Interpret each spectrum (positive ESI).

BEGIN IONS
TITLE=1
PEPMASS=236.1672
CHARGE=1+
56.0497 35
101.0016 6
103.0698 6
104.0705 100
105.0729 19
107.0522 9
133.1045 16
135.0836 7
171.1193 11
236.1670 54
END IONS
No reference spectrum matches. Tentative formulas, best first: C11H26NO2S+ (score 0.74, explains 87%). Top candidate: [M+H]+ of C11H25NO2S. Assuming C11H26NO2S+: assigned ions: 171.1193 C10H19S+, 135.0836 C6H15OS+, 133.1045 C7H17S+, 107.0522 C4H11OS+, 104.0705 C4H10NO2+, 56.0497 C3H6N+. Observed at 7.9 min.

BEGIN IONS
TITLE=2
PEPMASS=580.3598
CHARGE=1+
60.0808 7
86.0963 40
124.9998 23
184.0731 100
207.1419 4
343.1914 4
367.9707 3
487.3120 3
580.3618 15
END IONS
C28H55NO9P+; most likely C28H54NO9P as [M+H]+. No structure assigned. Confidence 0.93. Observed at 7.9 min.
Annotated peaks: 580.3618: C28H55NO9P+ (precursor); 184.0731: C5H15NO4P+; 124.9998: C2H6O4P+; 86.0963: C5H12N+; 60.0808: C3H10N+

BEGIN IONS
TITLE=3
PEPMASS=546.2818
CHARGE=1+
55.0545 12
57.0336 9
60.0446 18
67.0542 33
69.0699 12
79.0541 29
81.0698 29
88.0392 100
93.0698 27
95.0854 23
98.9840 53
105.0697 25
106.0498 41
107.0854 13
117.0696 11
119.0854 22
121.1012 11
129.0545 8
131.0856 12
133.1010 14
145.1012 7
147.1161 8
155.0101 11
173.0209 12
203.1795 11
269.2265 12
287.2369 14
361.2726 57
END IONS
A weak lead: LPS 20:4, C26H44NO9P, [M+H]+. Confidence 0.59. Observed at 7.9 min.
Annotated peaks: 361.2726: C23H37O3+; 287.2369: C20H31O+; 269.2265: C20H29+; 203.1795: C15H23+; 173.0209: C3H10O6P+; 155.0101: C3H8O5P+; 147.1161: C11H15+; 145.1012: C11H13+; 133.1010: C10H13+; 131.0856: C10H11+; 129.0545: C6H9O3+; 121.1012: C9H13+; 119.0854: C9H11+; 117.0696: C9H9+; 107.0854: C8H11+; 106.0498: C3H8NO3+; 105.0697: C8H9+; 98.9840: H4O4P+; 95.0854: C7H11+; 93.0698: C7H9+; 88.0392: C3H6NO2+; 81.0698: C6H9+; 79.0541: C6H7+; 69.0699: C5H9+; 67.0542: C5H7+; 60.0446: C2H6NO+; 57.0336: C3H5O+; 55.0545: C4H7+

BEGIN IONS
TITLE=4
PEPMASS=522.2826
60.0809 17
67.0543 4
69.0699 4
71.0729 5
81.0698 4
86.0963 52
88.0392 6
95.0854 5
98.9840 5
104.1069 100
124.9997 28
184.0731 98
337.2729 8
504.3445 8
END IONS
Probably LPS 18:2, C24H44NO9P, as [M+H]+. A better scan would help confirm this. Confidence 0.77. Observed at 7.9 min.
Annotated peaks: 337.2729: C21H37O3+; 184.0731: C5H15NO4P+; 124.9997: C2H6O4P+; 104.1069: C5H14NO+; 98.9840: H4O4P+; 95.0854: C7H11+; 88.0392: C3H6NO2+; 86.0963: C5H12N+; 81.0698: C6H9+; 67.0543: C5H7+; 60.0809: C3H10N+

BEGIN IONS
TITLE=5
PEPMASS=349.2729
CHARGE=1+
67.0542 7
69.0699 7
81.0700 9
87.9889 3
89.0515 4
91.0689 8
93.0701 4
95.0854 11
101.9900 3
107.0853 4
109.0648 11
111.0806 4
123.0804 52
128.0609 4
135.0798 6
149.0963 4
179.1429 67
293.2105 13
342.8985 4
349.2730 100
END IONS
C22H37O3+; most likely C22H36O3 as [M+H]+. No structure assigned. Confidence 0.79. Observed at 8.0 min.
Ranked candidates for C22H36O3 [M+H]+: 12,15-Epoxy-13,14-dimethyleicosa-10,12,14-trienoic acid, CCCCCc1oc(C=CCCCCCCCCC(=O)O)c(C)c1C, p=0.38; something else, p=0.62
Annotated peaks: 349.2730: C22H37O3+ (precursor); 293.2105: C18H29O3+ loss of C4H8; 179.1429: C12H19O+; 149.0963: C10H13O+; 135.0798: C9H11O+; 123.0804: C8H11O+; 111.0806: C7H11O+; 109.0648: C7H9O+; 107.0853: C8H11+; 95.0854: C7H11+; 93.0701: C7H9+; 81.0700: C6H9+; 69.0699: C5H9+; 67.0542: C5H7+

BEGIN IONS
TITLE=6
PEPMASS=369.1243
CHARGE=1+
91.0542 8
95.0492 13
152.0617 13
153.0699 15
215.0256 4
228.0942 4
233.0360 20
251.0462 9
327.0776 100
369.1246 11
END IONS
[M+H]+ of C21H21O4P; a weak lead is diphenyl (4-propan-2-ylphenyl) phosphate, CC(C)c1ccc(OP(=O)(Oc2ccccc2)Oc2ccccc2)cc1 or something close to it. Likely class: Organic phosphoric acids and derivatives. Confidence 0.51. Observed at 8.0 min.
Ranked candidates for C21H21O4P [M+H]+: 2-Isopropylphenyl diphenyl phosphate, CC(C)c1ccccc1OP(=O)(Oc1ccccc1)Oc1ccccc1, p=0.30; diphenyl (4-propan-2-ylphenyl) phosphate, CC(C)c1ccc(OP(=O)(Oc2ccccc2)Oc2ccccc2)cc1, p=0.19; diphenyl (3-propan-2-ylphenyl) phosphate, CC(C)c1cccc(OP(=O)(Oc2ccccc2)Oc2ccccc2)c1, p=0.03; something else, p=0.48
Annotated peaks: 369.1246: C21H22O4P+ (precursor); 327.0776: C18H16O4P+ loss of C3H6; 251.0462: C12H12O4P+; 233.0360: C12H10O3P+; 153.0699: C12H9+; 152.0617: C12H8+•; 95.0492: C6H7O+; 91.0542: C7H7+

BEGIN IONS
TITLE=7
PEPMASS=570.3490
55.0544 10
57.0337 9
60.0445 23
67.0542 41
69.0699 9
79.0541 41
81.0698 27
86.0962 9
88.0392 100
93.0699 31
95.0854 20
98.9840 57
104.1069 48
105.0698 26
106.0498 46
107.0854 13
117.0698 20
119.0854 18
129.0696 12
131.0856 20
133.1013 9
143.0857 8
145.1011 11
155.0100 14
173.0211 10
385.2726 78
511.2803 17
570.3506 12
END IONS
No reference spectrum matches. Formula: undetermined. By mass alone: 145.1011 C11H13+, 143.0857 C11H11+, 133.1013 C10H13+, 131.0856 C10H11+, 129.0696 C10H9+, 119.0854 C9H11+, 117.0698 C9H9+, 107.0854 C8H11+, 106.0498 C3H8NO3+, 105.0698 C8H9+, 104.1069 C5H14NO+, 95.0854 C7H11+, 93.0699 C7H9+, 88.0392 C3H6NO2+, 86.0962 C5H12N+, 81.0698 C6H9+, 79.0541 C6H7+, 69.0699 C5H9+, 67.0542 C5H7+, 60.0445 C2H6NO+, 57.0337 C3H5O+, 55.0544 C4H7+. Observed at 8.0 min.

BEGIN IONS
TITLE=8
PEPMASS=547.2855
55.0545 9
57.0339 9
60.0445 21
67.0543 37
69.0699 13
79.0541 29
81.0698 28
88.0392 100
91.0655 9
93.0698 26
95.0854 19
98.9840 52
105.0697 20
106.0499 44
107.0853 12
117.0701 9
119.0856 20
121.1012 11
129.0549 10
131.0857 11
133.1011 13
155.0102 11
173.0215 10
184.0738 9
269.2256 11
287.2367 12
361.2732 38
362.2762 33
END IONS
A weak lead: LPS 20:4, C26H44NO9P, [M+H]+. What was isolated is the M+1 isotope of that ion. Confidence 0.63. Observed at 8.0 min.

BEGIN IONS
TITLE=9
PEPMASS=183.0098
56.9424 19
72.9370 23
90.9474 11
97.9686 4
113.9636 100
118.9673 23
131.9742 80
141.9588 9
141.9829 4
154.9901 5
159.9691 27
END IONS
Likely inorganic or metal-containing ion. Confidence 0.80. Observed at 8.1 min.

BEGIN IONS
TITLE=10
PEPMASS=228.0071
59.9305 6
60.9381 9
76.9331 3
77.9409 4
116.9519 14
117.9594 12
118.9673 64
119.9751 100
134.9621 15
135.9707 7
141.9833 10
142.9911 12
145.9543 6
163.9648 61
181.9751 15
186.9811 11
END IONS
Likely inorganic or metal-containing ion. Confidence 0.80. Observed at 8.1 min.

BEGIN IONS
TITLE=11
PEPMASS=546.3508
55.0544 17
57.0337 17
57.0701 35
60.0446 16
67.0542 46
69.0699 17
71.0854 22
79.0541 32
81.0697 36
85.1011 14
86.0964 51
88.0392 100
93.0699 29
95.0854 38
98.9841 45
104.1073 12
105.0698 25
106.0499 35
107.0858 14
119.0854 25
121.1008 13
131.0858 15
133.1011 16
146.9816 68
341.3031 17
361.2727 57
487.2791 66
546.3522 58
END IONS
A weak lead: LPC 18:0, C26H54NO7P, [M+Na]+. Confidence 0.55. Observed at 8.2 min.
Annotated peaks: 546.3522: C26H54NNaO7P+ (precursor); 487.2791: C23H45NaO7P+ loss of C3H9N; 341.3031: C21H41O3+; 146.9816: C2H5NaO4P+; 133.1011: C10H13+; 131.0858: C10H11+; 121.1008: C9H13+; 119.0854: C9H11+; 107.0858: C8H11+; 106.0499: C3H8NO3+; 105.0698: C8H9+; 104.1073: C5H14NO+; 95.0854: C7H11+; 93.0699: C7H9+; 88.0392: C3H6NO2+; 86.0964: C5H12N+; 85.1011: C6H13+; 81.0697: C6H9+; 79.0541: C6H7+; 71.0854: C5H11+; 69.0699: C5H9+; 67.0542: C5H7+; 60.0446: C2H6NO+; 57.0701: C4H9+; 57.0337: C3H5O+; 55.0544: C4H7+

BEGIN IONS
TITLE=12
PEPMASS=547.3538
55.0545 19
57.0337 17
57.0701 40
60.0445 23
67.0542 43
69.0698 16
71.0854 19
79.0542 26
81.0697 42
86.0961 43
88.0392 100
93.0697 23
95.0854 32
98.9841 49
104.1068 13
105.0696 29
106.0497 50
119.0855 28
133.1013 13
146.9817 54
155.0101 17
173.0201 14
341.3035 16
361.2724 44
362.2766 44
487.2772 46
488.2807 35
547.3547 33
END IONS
A weak lead: LPC 18:0, C26H54NO7P, [M+Na]+. What was isolated is the M+1 isotope of that ion. Confidence 0.53. Observed at 8.2 min.

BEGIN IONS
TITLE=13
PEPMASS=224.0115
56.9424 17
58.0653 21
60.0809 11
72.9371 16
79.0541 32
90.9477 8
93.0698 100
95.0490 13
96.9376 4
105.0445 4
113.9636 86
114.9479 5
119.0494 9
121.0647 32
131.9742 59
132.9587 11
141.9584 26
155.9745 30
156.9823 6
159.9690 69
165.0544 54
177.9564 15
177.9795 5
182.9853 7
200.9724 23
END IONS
Likely inorganic or metal-containing ion. A better scan would help confirm this. Confidence 0.78. Observed at 8.2 min.

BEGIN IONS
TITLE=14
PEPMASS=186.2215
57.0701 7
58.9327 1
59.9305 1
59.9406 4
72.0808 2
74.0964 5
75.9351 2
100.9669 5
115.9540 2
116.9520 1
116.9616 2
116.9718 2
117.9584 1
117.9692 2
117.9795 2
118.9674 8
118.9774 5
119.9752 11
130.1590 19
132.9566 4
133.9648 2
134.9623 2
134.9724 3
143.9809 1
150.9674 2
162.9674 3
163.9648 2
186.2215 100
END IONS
Composition C12H28N+; not identified further. Observed at 8.2 min.

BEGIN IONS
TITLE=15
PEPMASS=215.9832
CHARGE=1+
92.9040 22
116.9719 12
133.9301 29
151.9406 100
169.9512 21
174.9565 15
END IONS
Likely inorganic or metal-containing ion. Confidence 0.80. Observed at 8.2 min.

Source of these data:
Organism or sample type: Mus musculus
MS platform: Q Exactive
Material: liver
Extract: 70% methanol
Genotype: Baat knockout
Dataset: BAAT knockout mouse metabolome
